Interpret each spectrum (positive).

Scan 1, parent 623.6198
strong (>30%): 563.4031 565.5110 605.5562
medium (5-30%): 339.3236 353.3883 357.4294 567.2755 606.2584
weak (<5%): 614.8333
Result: Likely inorganic or metal-containing ion. This scan alone may not settle the call. (p = 0.78). Retention 22.8 min.

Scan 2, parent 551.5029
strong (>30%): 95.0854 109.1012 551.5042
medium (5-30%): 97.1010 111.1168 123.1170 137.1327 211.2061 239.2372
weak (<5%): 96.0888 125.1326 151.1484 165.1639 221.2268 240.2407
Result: Composition C35H67O4+; not identified further. Likely class: Glycerolipids. (p = 1.00). Retention 23.1 min.
Assigned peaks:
95.0854 C7H11+
97.1010 C7H13+
109.1012 C8H13+
111.1168 C8H15+
123.1170 C9H15+
125.1326 C9H17+
137.1327 C10H17+
151.1484 C11H19+
165.1639 C12H21+
211.2061 C14H27O+
221.2268 C16H29+
239.2372 C16H31O+
551.5042 C35H67O4+ precursor

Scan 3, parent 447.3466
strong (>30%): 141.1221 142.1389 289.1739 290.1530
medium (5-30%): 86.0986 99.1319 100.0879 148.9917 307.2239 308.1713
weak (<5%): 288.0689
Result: Ion formula probably C28H47O4+. Some main peaks are unassigned, so the spectrum may be mixed. Retention 23.8 min.

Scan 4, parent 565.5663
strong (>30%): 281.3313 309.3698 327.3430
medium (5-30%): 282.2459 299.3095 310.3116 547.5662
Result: Ion formula probably C36H73N2O2+. Some main peaks are unassigned, so the spectrum may be mixed. Retention 22.7 min.

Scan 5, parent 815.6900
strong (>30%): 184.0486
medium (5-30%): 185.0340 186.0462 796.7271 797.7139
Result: Ion formula probably C47H94N2O6P+. What was isolated is the M+2 isotope of that ion. Retention 23.1 min.

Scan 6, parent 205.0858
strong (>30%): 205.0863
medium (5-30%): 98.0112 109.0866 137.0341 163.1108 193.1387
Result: Ion formula probably C12H13O3+. Retention 23.1 min.

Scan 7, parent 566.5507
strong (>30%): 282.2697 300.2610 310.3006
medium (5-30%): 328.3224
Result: Composition C36H72NO3+; not identified further. This scan alone may not settle the call. Some main peaks are unassigned, so the spectrum may be mixed. Retention 23.3 min.

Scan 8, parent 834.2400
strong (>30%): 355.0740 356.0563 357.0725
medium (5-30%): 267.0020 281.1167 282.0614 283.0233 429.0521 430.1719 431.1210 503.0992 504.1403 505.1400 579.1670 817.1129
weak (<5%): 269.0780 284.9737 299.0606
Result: Likely siloxane background ion. This scan alone may not settle the call. (p = 0.93). Retention 23.5 min.

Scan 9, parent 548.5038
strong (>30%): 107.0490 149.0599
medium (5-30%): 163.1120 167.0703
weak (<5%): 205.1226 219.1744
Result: [M+NH4]+ of C35H62O3; probably Irganox 1076, CCCCCCCCCCCCCCCCCCOC(=O)CCc1cc(C(C)(C)C)c(O)c(C(C)(C)C)c1 or a near isomer. Likely class: Fatty Acyls. (p = 0.82). Retention 23.2 min.
Structure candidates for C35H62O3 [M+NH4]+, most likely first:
82% Irganox 1076, CCCCCCCCCCCCCCCCCCOC(=O)CCc1cc(C(C)(C)C)c(O)c(C(C)(C)C)c1
18% something else
Assigned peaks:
107.0490 C7H7O+
149.0599 C9H9O2+
163.1120 C11H15O+
167.0703 C9H11O3+
205.1226 C13H17O2+
219.1744 C15H23O+

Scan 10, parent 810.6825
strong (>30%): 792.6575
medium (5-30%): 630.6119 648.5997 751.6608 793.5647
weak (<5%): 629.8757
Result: Ion formula probably C48H92NO8+. This scan alone may not settle the call. Some main peaks are unassigned, so the spectrum may be mixed. Retention 23.4 min.

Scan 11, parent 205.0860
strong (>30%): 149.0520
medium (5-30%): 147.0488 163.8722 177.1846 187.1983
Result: Ion formula probably C12H13O3+. This scan alone may not settle the call. Some main peaks are unassigned, so the spectrum may be mixed. Retention 23.5 min.

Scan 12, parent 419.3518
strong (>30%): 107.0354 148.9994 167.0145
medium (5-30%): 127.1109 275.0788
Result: Ion formula probably C27H47O3+. This scan alone may not settle the call. Some main peaks are unassigned, so the spectrum may be mixed. Retention 23.3 min.

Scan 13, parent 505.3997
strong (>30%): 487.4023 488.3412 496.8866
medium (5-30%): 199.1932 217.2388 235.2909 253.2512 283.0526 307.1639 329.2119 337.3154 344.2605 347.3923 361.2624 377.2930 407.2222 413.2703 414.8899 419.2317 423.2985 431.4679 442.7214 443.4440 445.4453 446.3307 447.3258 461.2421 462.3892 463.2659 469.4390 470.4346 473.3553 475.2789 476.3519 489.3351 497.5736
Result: Ion formula probably C30H53N2O4+. This scan alone may not settle the call. Retention 23.1 min.

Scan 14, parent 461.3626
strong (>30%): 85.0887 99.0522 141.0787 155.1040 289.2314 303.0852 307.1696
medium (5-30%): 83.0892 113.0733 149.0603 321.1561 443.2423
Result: Composition C29H49O4+; not identified further. This scan alone may not settle the call. Some main peaks are unassigned, so the spectrum may be mixed. Retention 23.0 min.

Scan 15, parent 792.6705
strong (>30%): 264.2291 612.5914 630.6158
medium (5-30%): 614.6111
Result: A weak lead: HexCer 42:2;O2, C48H91NO8, [M+H-H2O]+. This scan alone may not settle the call. (p = 0.60). Retention 23.4 min.
Assigned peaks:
612.5914 C38H78NO4+

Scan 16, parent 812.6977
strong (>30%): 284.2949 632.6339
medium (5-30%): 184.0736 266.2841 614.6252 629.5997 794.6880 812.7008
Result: A weak lead: HexCer 42:1;O2, C48H93NO8, [M+H]+. (p = 0.60). Retention 23.7 min.
Assigned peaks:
184.0736 C9H12O4+•
266.2841 C18H36N+
284.2949 C18H38NO+
614.6252 C42H80NO+
632.6339 C42H82NO2+
794.6880 C48H92NO7+ (loss of H2O)
812.7008 C48H94NO8+ precursor

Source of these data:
MS platform: LTQ Velos ETD
Run type: pooled QC
Method: LC-MS/MS lipidomics, positive mode
Study: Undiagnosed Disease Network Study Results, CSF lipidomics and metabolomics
